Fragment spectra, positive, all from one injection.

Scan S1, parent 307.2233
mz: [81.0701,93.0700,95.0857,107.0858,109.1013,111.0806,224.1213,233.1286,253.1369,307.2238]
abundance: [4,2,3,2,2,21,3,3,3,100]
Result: Low-mass fragments fit 109.1013 C8H13+, 107.0858 C8H11+, 95.0857 C7H11+, 93.0700 C7H9+, 81.0701 C6H9+. RT = 4.3 min

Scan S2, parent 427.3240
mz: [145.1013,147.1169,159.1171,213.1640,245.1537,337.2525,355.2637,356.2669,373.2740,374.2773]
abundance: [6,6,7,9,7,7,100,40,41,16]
annotation: ["C11H13+","C11H15+","C12H15+","C16H21+","C16H21O2+","C24H33O+","C24H35O2+",null,"C24H37O3+",null]
Result: Tentative composition C28H43O3+. This scan alone may not settle the call. Confidence 0.72. RT = 4.3 min

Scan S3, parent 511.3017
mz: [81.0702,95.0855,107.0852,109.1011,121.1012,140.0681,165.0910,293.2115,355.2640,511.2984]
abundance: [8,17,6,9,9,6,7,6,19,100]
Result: Low-mass fragments fit 121.1012 C9H13+, 109.1011 C8H13+, 107.0852 C8H11+, 95.0855 C7H11+, 81.0702 C6H9+. Ranked ion formulas (unconfirmed): C26H43N2O8+, score 0.13. RT = 4.3 min

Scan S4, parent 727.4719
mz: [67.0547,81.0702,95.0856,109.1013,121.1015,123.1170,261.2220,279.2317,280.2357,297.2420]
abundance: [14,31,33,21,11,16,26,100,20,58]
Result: Low-mass fragments fit 123.1170 C9H15+, 121.1015 C9H13+, 109.1013 C8H13+, 95.0856 C7H11+, 81.0702 C6H9+, 67.0547 C5H7+. Ranked ion formulas (unconfirmed): C50H63O4+, score 0.15. RT = 4.3 min

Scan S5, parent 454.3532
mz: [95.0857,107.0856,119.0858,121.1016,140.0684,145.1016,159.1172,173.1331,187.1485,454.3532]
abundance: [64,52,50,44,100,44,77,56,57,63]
annotation: ["C7H11+","C8H11+","C9H11+","C9H13+",null,"C11H13+","C12H15+","C13H17+","C14H19+","precursor"]
Result: Tentative composition C26H48NO5+. Confidence 0.88. RT = 4.3 min.
Candidates for C26H44O5 [M+NH4]+, with the chance of each: CCC1C(O)C2C3CCC(C(C)CCC(=O)O)C3(C)CC(O)C2C2(C)CCC(O)CC12 9% | CCOC(=O)CCC(C)C1CCC2C3C(O)C(O)C4CC(O)CCC4(C)C3CCC12C 7% | not listed 84%

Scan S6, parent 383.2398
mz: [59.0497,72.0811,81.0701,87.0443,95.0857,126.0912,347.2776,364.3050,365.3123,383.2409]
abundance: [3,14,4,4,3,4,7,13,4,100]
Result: Tentative composition C19H36NaO6+. RT = 4.3 min

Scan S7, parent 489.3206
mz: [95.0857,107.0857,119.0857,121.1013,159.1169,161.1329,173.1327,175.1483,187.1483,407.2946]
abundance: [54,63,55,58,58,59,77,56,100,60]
annotation: ["C7H11+","C8H11+","C9H11+","C9H13+","C12H15+","C12H17+","C13H17+","C13H19+","C14H19+","C28H39O2+"]
Result: Likely formula C29H44O6 ([M+H]+, ion C29H45O6+). Confidence 0.79. RT = 4.4 min.
Candidates for C29H44O6 [M+H]+, with the chance of each: CC1(C)CCC2(C(=O)O)CCC3=C(CCC4C3(C)CCC3C4(C)CC(O)C(O)C3(C)C(=O)O)C2C1 16% | not listed 84%

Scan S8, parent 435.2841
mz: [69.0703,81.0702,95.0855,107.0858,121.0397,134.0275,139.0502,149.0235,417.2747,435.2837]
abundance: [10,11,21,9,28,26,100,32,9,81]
annotation: ["C5H9+","C6H9+","C7H11+","C8H11+","C6H5N2O+",null,"C6H7N2O2+","C8H5O3+","C24H37N2O4+","precursor"]
Result: Likely formula C24H38N2O5 ([M+H]+, ion C24H39N2O5+). This scan alone may not settle the call. Confidence 0.81. RT = 4.4 min

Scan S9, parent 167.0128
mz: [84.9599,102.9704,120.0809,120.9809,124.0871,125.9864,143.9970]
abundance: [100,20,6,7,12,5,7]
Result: Probably not a sample metabolite as such: calcium adduct ion, CaC5H7N2O2+. Confidence 0.86. RT = 4.4 min

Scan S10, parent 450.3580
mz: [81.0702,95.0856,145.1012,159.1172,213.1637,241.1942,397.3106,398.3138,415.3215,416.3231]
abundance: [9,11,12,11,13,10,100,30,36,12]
annotation: ["C6H9+","C7H11+","C11H13+","C12H15+","C16H21+","C18H25+","C27H41O2+",null,"C27H43O3+",null]
Result: Likely formula C27H44O4 ([M+NH4]+, ion C27H48NO4+). Likely class: Steroids and steroid derivatives. Confidence 0.90. RT = 4.4 min.
Candidates for C27H44O4 [M+NH4]+, with the chance of each: 3beta,7alpha-Dihydroxy-5-cholestenoate, CC(CCCC(C)C1CCC2C3C(O)C=C4CC(O)CCC4(C)C3CCC12C)C(=O)O 17% | CC(CCCC(C)C1CCC2C3=CCC4CC(O)CCC4(C)C3CC(O)C21C)C(=O)O (in silico) 3% | not listed 80%

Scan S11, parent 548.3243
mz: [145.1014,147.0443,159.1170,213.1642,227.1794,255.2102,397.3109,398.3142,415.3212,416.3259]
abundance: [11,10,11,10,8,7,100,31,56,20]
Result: Likely formula C27H46O8S ([M+NH4]+, ion C27H50NO8S+). RT = 4.4 min

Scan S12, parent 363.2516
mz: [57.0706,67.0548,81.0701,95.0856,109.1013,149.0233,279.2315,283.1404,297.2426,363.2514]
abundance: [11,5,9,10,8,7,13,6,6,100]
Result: Low-mass fragments fit 109.1013 C8H13+, 95.0856 C7H11+, 81.0701 C6H9+, 67.0548 C5H7+, 57.0706 C4H9+. RT = 4.4 min

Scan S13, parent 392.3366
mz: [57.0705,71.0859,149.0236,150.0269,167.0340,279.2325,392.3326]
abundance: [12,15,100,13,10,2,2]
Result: Low-mass fragments fit 71.0859 C5H11+, 57.0705 C4H9+. RT = 4.4 min

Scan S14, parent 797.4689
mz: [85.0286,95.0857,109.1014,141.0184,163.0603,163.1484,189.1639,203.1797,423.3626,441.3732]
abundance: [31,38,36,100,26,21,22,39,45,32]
annotation: ["C4H5O2+","C7H11+","C8H13+","C6H5O4+","C6H11O5+","C12H19+","C14H21+","C15H23+","C30H47O+","C30H49O2+"]
Result: [M+H]+ of C42H68O14; a weak lead is Soyasaponin III, CC1(C)CC(O)C2(C)CCC3(C)C(=CCC4C5(C)CCC(OC6OC(C(=O)O)C(O)C(O)C6OC6OC(CO)C(O)C(O)C6O)C(C)(CO)C5CCC43C)C2C1 or something close to it. Confidence 0.52. RT = 4.4 min.
Candidates for C42H68O14 [M+H]+, with the chance of each: Soyasaponin III, CC1(C)CC(O)C2(C)CCC3(C)C(=CCC4C5(C)CCC(OC6OC(C(=O)O)C(O)C(O)C6OC6OC(CO)C(O)C(O)C6O)C(C)(CO)C5CCC43C)C2C1 29% | not listed 71%

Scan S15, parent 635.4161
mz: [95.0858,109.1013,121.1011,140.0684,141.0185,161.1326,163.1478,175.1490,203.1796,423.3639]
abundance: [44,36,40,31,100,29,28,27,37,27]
annotation: ["C7H11+","C8H13+","C9H13+",null,"C6H5O4+","C12H17+","C12H19+","C13H19+","C15H23+","C30H47O+"]
Result: Likely formula C36H58O9 ([M+H]+, ion C36H59O9+). Confidence 0.88. RT = 4.5 min.
Candidates for C36H58O9 [M+H]+, with the chance of each: soyasapogenol B 3-O-beta-glucuronide, CC1(C)CC(O)C2(C)CCC3(C)C(=CCC4C5(C)CCC(OC6OC(C(=O)O)C(O)C(O)C6O)C(C)(CO)C5CCC43C)C2C1 17% | not listed 83%

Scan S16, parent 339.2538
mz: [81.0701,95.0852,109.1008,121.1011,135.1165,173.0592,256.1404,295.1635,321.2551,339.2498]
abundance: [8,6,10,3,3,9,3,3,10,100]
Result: Low-mass fragments fit 135.1165 C10H15+, 121.1011 C9H13+, 109.1008 C8H13+, 95.0852 C7H11+, 81.0701 C6H9+. RT = 4.5 min

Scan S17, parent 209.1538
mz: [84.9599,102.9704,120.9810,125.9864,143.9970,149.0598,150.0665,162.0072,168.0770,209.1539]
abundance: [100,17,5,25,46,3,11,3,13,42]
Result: Tentative composition C13H21O2+. This ion alone may not settle the call. Much of the strong signal is not assigned to this ion. RT = 4.5 min

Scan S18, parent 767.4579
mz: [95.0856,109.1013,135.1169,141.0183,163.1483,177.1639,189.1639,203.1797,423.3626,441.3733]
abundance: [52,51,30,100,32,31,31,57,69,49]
annotation: ["C7H11+","C8H13+","C10H15+","C6H5O4+","C12H19+","C13H21+","C14H21+","C15H23+","C30H47O+","C30H49O2+"]
Result: [M+H]+ of C41H66O13; probably Soyasaponin IV, CC1(C)CC(O)C2(C)CCC3(C)C(=CCC4C5(C)CCC(OC6OC(C(=O)O)C(O)C(O)C6OC6OCC(O)C(O)C6O)C(C)(CO)C5CCC43C)C2C1 or a near isomer. Likely class: Prenol lipids. Confidence 0.89. RT = 4.5 min.
Candidates for C41H66O13 [M+H]+, with the chance of each: Soyasaponin IV, CC1(C)CC(O)C2(C)CCC3(C)C(=CCC4C5(C)CCC(OC6OC(C(=O)O)C(O)C(O)C6OC6OCC(O)C(O)C6O)C(C)(CO)C5CCC43C)C2C1 18% | not listed 82%

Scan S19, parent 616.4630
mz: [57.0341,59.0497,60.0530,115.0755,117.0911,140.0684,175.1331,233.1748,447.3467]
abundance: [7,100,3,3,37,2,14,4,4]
annotation: ["C3H5O+","C3H7O+",null,null,"C6H13O2+",null,"C9H19O3+","C12H25O4+",null]
Result: [M+NH4]+ of C30H62O11, probably PPG (10), CC(O)COC(C)COC(C)COC(C)COC(C)COC(C)COC(C)COC(C)COC(C)COC(C)CO. Likely class: Organooxygen compounds. Confidence 0.81. RT = 4.6 min.
Candidates for C30H62O11 [M+NH4]+, with the chance of each: PPG (10), CC(O)COC(C)COC(C)COC(C)COC(C)COC(C)COC(C)COC(C)COC(C)COC(C)CO 81% | CC(O)COC(C)COC(C)COC(C)COC(C)COCC(C)OCC(C)OCC(C)OCC(C)OCC(C)O 6% | not listed 13%

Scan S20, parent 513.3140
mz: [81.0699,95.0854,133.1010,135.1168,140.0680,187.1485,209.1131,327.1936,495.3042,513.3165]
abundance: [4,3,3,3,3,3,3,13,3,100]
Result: Losses from the precursor: H2O to 495.3042. Low-mass fragments fit 135.1168 C10H15+, 133.1010 C10H13+, 95.0854 C7H11+, 81.0699 C6H9+. RT = 4.6 min

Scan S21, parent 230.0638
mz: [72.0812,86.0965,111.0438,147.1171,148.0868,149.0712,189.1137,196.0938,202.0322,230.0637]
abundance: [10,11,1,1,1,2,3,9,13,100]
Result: The ion is C13H12NOS+. This scan alone may not settle the call. RT = 4.6 min

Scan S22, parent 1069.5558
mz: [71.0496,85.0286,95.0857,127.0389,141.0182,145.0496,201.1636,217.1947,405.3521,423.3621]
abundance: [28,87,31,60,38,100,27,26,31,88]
annotation: ["C4H7O+","C4H5O2+","C7H11+","C6H7O3+","C6H5O4+","C6H9O4+","C15H21+","C16H25+","C30H45+","C30H47O+"]
Result: [M+H]+ of C54H84O21; probably Soyasaponin bg, CC1=C(O)C(=O)CC(OC2CC(C)(C)CC3C4=CCC5C6(C)CCC(OC7OC(C(=O)O)C(O)C(O)C7OC7OC(CO)C(O)C(O)C7OC7OC(C)C(O)C(O)C7O)C(C)(CO)C6CCC5(C)C4(C)CCC23C)O1 or a near isomer. Confidence 0.89. RT = 4.6 min.
Candidates, with the chance of each: Soyasaponin bg, CC1=C(O)C(=O)CC(OC2CC(C)(C)CC3C4=CCC5C6(C)CCC(OC7OC(C(=O)O)C(O)C(O)C7OC7OC(CO)C(O)C(O)C7OC7OC(C)C(O)C(O)C7O)C(C)(CO)C6CCC5(C)C4(C)CCC23C)O1 as [M+H]+ 21% | Primulic acid, CC1OC(OC2C(OC3CCC4(C)C(CCC5(C)C4CC=C4C6CC(C)(C)CCC6(CO)C(O)CC45C)C3(C)C)OC(C(=O)O)C(OC3OC(COC4OC(CO)C(O)C(O)C4O)C(O)C(O)C3O)C2O)C(O)C(O)C1O as [M+H-2H2O]+ 3% | not listed 76%

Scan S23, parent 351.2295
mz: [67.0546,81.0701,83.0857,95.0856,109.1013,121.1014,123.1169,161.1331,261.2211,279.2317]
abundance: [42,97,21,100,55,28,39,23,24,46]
annotation: ["C5H7+","C6H9+","C6H11+","C7H11+","C8H13+","C9H13+","C9H15+","C12H17+","C18H29O+","C18H31O2+"]
Result: Tentative composition C19H31N2O4+. May be an in-source fragment. Confidence 0.52. RT = 4.7 min

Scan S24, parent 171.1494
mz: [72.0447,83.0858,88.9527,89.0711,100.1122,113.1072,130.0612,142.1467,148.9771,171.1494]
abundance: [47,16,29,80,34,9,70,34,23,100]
annotation: ["C3H6NO+","C6H11+",null,"C3H9N2O+","C6H14N+","C6H13N2+",null,null,null,"precursor"]
Result: Likely formula C9H18N2O ([M+H]+, ion C9H19N2O+). Confidence 0.78. RT = 4.7 min

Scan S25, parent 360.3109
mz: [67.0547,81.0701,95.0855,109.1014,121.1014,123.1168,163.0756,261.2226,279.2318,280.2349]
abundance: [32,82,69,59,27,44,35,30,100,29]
annotation: ["C5H7+","C6H9+","C7H11+","C8H13+","C9H13+","C9H15+",null,"C18H29O+","C18H31O2+",null]
Result: Likely formula C20H38O4 ([M+NH4]+, ion C20H42NO4+). Confidence 0.87. RT = 4.7 min

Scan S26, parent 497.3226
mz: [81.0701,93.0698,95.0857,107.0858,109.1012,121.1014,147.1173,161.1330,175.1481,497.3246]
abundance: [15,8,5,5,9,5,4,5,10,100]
annotation: ["C6H9+","C7H9+","C7H11+","C8H11+","C8H13+","C9H13+","C11H15+","C12H17+","C13H19+","precursor"]
Result: Likely formula C29H46O5 ([M+Na]+, ion C29H46NaO5+). This scan alone may not settle the call. Confidence 0.72. RT = 4.7 min

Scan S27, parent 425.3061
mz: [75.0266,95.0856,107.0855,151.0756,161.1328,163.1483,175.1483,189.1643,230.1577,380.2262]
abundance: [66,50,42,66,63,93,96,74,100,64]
annotation: [null,"C7H11+","C8H11+","C9H11O2+","C12H17+","C12H19+","C13H19+","C14H21+",null,null]
Result: Likely formula C28H40O3 ([M+H]+, ion C28H41O3+). Confidence 0.85. RT = 4.7 min

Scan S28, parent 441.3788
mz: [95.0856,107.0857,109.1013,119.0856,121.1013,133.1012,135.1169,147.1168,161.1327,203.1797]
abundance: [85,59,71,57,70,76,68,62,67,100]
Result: Ranked ion formulas (unconfirmed): C24H49N4O3+, score 0.73. Top candidate: [M+H]+ of C24H48N4O3. Under C24H49N4O3+: assigned ions: 203.1797 C15H23+, 161.1327 C12H17+, 147.1168 C11H15+, 135.1169 C10H15+, 133.1012 C10H13+, 121.1013 C9H13+, 119.0856 C9H11+, 109.1013 C8H13+, 107.0857 C8H11+, 95.0856 C7H11+. RT = 4.7 min

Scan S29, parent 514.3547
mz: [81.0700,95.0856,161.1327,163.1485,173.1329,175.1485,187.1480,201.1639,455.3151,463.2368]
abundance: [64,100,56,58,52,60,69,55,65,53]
annotation: ["C6H9+","C7H11+","C12H17+","C12H19+","C13H17+","C13H19+","C14H19+","C15H21+",null,null]
Result: Tentative composition C28H52NO5S+. This scan alone may not settle the call. Confidence 0.73. RT = 4.7 min

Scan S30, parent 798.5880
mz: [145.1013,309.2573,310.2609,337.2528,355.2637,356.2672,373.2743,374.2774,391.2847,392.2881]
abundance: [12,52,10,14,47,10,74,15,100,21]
annotation: ["C11H13+","C23H33+",null,"C24H33O+","C24H35O2+",null,"C24H37O3+",null,"C24H39O4+",null]
Result: [2M+NH4]+ of C24H38O4; probably 12-Ketolithocholic acid, CC(CCC(=O)O)C1CCC2C3CCC4CC(O)CCC4(C)C3CC(=O)C12C or a near isomer. Likely class: Steroids and steroid derivatives. This ion alone may not settle the call. Confidence 0.78. RT = 4.8 min

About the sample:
Organism: Mus musculus
Acquired on: Q Exactive
Strain: C57BL/6N
Material: feces
Method: C18 UHPLC, Q Exactive, positive mode
Dataset: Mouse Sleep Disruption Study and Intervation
Tags: Sleep Disruption
